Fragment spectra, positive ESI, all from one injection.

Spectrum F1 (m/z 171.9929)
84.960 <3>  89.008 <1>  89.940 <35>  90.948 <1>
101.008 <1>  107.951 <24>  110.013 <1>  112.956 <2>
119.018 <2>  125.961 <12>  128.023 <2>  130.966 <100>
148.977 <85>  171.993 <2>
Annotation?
Likely inorganic or metal-containing ion. (p = 0.80). Eluted at 1.0 min.

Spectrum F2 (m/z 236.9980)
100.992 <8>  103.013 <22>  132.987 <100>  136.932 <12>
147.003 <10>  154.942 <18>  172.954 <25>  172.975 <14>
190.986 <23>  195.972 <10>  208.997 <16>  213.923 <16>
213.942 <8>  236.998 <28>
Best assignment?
Likely inorganic or metal-containing ion. (p = 0.80). Eluted at 1.0 min.

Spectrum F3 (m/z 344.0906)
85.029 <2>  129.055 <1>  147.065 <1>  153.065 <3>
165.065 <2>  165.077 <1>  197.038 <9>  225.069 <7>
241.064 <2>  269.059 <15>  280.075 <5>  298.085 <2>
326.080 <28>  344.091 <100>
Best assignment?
Likely formula C13H17N3O6S ([M+H]+, ion C13H18N3O6S+). (p = 0.73). Eluted at 0.8 min.
Peaks:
  344.091 = precursor
  326.080 = C13H16N3O5S+ (loss of H2O)
  280.075 = C12H14N3O3S+ (loss of CH2O2 + H2O)
  241.064 = C10H13N2O3S+
  225.069 = C10H13N2O2S+
  197.038 = C8H9N2O2S+
  165.065 = C8H9N2O2+
  153.065 = C7H9N2O2+
  147.065 = C6H11O4+
  129.055 = C6H9O3+
  85.029 = C4H5O2+

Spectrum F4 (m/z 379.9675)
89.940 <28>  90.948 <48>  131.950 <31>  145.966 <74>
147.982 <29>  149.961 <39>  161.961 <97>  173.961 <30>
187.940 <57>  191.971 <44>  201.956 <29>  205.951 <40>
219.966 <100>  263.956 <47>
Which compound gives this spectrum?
Likely inorganic or metal-containing ion. (p = 0.80). Eluted at 0.8 min.

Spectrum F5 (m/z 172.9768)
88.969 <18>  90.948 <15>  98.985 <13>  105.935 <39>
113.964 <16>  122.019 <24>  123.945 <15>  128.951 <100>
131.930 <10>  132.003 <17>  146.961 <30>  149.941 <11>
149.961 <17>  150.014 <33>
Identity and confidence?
Likely inorganic or metal-containing ion. (p = 0.80). Eluted at 0.9 min.

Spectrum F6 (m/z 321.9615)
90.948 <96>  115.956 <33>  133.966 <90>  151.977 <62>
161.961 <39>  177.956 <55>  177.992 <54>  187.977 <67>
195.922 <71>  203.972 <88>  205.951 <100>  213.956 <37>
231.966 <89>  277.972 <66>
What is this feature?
Likely inorganic or metal-containing ion. (p = 0.80). Eluted at 0.8 min.

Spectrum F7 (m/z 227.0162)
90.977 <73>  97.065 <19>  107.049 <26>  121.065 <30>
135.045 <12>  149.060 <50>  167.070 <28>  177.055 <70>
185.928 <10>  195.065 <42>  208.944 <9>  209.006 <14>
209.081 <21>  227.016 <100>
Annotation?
Ion formula probably C7H8NaO7+. Some main peaks are unassigned, so the spectrum may be mixed. Eluted at 1.0 min.

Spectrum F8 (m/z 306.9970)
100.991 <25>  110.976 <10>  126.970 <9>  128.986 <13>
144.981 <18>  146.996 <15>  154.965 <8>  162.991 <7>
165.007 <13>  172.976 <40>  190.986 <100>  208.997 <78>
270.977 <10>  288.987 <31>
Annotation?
Reads as calcium adduct ion (CaC8H11O10+). (p = 0.92). Eluted at 0.7 min.

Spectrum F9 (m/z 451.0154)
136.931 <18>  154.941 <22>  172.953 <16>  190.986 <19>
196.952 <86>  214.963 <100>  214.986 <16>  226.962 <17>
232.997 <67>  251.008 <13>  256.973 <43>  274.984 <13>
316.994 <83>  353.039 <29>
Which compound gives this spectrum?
Neutral losses: H3PO4 to 353.039, C6H8O6 to 274.984. Formula: undetermined. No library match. Eluted at 0.8 min.

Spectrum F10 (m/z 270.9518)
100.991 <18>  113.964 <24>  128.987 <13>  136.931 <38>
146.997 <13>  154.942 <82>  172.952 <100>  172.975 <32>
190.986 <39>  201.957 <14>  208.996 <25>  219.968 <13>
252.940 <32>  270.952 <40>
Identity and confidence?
Likely inorganic or metal-containing ion. (p = 0.80). Eluted at 0.8 min.

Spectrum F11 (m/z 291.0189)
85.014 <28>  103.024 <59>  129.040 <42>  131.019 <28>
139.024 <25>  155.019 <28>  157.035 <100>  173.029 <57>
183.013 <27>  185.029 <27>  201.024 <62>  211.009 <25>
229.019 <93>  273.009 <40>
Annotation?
Neutral losses: H2O to 273.009. Formula: undetermined. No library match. Eluted at 0.8 min.

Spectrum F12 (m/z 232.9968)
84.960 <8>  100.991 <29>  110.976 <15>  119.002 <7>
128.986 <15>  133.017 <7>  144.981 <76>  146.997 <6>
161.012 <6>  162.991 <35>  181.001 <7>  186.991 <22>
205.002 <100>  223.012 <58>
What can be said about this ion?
Reads as calcium adduct ion (CaC6H9O7+). (p = 0.89). Eluted at 0.9 min.

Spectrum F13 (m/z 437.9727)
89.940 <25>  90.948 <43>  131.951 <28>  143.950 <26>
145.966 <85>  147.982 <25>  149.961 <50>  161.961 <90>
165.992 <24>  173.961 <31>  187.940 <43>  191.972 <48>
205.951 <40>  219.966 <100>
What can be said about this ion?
Likely inorganic or metal-containing ion. (p = 0.80). Eluted at 0.8 min.

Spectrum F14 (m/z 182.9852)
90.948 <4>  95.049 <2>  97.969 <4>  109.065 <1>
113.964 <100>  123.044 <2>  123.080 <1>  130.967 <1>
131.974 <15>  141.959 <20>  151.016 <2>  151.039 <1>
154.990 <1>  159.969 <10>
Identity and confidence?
Likely inorganic or metal-containing ion. (p = 0.80). Eluted at 1.1 min.

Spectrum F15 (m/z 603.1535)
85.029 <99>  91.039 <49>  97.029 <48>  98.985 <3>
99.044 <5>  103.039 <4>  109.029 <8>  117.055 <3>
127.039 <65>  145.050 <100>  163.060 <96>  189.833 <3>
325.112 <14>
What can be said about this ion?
Low-mass fragments fit 127.039 C6H7O3+, 109.029 C6H5O2+, 97.029 C5H5O2+, 91.039 C3H7O3+, 85.029 C4H5O2+. Candidate ion formulas, none certain: C23H32NaO17+, score 0.27; C29H33O10P2+, score 0.11. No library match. Eluted at 0.7 min.

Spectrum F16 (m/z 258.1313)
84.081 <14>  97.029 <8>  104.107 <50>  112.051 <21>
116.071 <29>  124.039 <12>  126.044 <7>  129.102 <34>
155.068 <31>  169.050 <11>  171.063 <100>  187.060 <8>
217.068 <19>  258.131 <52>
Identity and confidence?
Likely formula C10H21NO5 ([M+Na]+, ion C10H21NNaO5+). Another ion of the same compound would help confirm this. (p = 0.79). Eluted at 0.6 min.
Peaks:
  258.131 = precursor
  171.063 = C6H12NaO4+ (loss of C4H9NO)
  155.068 = C6H12NaO3+
  124.039 = C6H6NO2+
  116.071 = C5H10NO2+
  104.107 = C5H14NO+
  97.029 = C5H5O2+
  84.081 = C5H10N+

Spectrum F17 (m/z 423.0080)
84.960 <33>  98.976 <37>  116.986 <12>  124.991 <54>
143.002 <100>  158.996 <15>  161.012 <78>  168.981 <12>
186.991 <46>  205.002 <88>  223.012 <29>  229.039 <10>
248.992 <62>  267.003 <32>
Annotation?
Reads as calcium adduct ion (CaC13H14NO11Na+). (p = 0.69). Eluted at 0.9 min.

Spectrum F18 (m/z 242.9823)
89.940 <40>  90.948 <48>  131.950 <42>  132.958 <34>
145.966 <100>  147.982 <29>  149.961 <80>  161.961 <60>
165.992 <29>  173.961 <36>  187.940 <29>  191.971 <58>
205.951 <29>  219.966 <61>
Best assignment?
Likely inorganic or metal-containing ion. (p = 0.80). Eluted at 0.9 min.

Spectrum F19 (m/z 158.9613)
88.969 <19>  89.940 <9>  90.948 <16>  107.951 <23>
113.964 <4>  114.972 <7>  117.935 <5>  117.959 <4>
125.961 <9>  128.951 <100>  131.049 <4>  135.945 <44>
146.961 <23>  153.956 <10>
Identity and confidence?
Likely inorganic or metal-containing ion. (p = 0.80). Eluted at 1.1 min.

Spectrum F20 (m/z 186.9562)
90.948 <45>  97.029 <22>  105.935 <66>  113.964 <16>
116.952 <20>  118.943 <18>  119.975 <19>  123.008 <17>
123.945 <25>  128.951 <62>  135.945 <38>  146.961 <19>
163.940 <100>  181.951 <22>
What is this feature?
Likely inorganic or metal-containing ion. (p = 0.80). Eluted at 1.1 min.

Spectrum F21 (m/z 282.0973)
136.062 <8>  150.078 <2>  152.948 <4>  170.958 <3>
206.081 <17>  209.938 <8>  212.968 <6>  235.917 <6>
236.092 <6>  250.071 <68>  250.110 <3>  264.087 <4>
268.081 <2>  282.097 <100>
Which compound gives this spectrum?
Ion formula probably C13H16NO6+. (p = 0.79). Eluted at 0.9 min.
Peaks:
  282.097 = precursor
  264.087 = C13H14NO5+ (loss of H2O)
  250.071 = C12H12NO5+ (loss of CH4O)
  236.092 = C12H14NO4+ (loss of CH2O2)
  206.081 = C11H12NO3+ (loss of C2H4O3)

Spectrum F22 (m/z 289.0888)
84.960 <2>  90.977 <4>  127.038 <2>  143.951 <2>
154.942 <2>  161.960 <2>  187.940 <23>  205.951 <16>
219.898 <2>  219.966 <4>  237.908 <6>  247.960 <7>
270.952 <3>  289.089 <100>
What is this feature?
The ion is C10H18NaO8+. This scan alone may not settle the call. Eluted at 0.9 min.

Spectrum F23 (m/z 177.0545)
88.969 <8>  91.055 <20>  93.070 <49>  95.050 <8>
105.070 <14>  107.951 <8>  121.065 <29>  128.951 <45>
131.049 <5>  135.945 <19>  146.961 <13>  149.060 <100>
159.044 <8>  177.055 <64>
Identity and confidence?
Ion formula probably C10H9O3+. (p = 0.72). Eluted at 0.9 min.
Peaks:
  177.055 = precursor
  159.044 = C10H7O2+ (loss of H2O)
  149.060 = C9H9O2+ (loss of CO)
  131.049 = C9H7O+ (loss of CH2O2)
  121.065 = C8H9O+ (loss of C2O2)
  105.070 = C8H9+ (loss of C2O3)
  95.050 = C6H7O+ (loss of C4H2O2)
  93.070 = C7H9+ (loss of C3O3)
  91.055 = C7H7+ (loss of C3H2O3)

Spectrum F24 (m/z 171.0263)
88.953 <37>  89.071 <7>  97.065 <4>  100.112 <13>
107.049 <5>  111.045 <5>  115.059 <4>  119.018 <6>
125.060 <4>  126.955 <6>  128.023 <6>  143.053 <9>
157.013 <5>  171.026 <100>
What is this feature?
Ion formula probably C5H8NaO5+. The call may need more than this one scan. Eluted at 0.9 min.

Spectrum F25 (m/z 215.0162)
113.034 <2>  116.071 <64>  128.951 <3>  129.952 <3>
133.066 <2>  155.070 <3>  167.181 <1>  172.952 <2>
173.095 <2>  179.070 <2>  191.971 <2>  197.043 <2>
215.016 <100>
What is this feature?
Ion formula probably C6H8NaO7+. Eluted at 0.9 min.

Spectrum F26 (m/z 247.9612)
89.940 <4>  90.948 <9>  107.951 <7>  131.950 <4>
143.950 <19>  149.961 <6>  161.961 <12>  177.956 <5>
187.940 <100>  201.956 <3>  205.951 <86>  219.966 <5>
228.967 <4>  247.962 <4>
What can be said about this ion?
Likely inorganic or metal-containing ion. (p = 0.80). Eluted at 0.9 min.

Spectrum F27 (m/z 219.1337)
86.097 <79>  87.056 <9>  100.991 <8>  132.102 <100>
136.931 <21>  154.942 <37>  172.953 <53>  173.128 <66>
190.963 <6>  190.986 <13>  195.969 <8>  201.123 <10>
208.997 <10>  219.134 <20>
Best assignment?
[M+H]+ of C9H18N2O4; a weak lead is Serylleucine, CC(C)CC(NC(=O)C(N)CO)C(=O)O or something close to it. Class: Carboxylic acids and derivatives. This scan alone may not settle the call. (p = 0.54). Eluted at 1.0 min.
Peaks:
  219.134 = precursor
  201.123 = C9H17N2O3+ (loss of H2O)
  173.128 = C8H17N2O2+ (loss of CH2O2)
  132.102 = C6H14NO2+ (loss of C3H5NO2)
  87.056 = C3H7N2O+
  86.097 = C5H12N+
Structure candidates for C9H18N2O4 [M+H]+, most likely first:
  Serylleucine, CC(C)CC(NC(=O)C(N)CO)C(=O)O 31%
  Ser-Ile, CCC(C)C(NC(=O)C(N)CO)C(=O)O 8%
  CC(C)CC(NC(=O)C(O)CN)C(=O)O 3%
  none of these 58%

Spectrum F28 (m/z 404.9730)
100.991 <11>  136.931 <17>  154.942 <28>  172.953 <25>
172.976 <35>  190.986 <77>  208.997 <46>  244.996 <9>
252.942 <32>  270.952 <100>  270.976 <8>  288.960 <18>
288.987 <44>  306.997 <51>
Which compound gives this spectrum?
Likely inorganic or metal-containing ion. (p = 0.80). Eluted at 0.8 min.

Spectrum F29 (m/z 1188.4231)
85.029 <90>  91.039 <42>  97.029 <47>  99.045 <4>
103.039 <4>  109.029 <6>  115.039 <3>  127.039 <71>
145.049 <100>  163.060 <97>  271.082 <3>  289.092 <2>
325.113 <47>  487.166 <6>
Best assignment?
Low-mass fragments fit 127.039 C6H7O3+, 109.029 C6H5O2+, 97.029 C5H5O2+, 91.039 C3H7O3+, 85.029 C4H5O2+. Formula: undetermined. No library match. Eluted at 0.6 min.

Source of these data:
Source: Stachytarpheta cayennensis
Acquired on: Q Exactive
Preparation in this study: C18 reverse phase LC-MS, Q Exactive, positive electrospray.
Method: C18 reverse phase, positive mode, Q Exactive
Latitude and longitude as deposited: 21.63 N, 158.04 W
Material: plant
Extract: methanol-water (4:1)
Data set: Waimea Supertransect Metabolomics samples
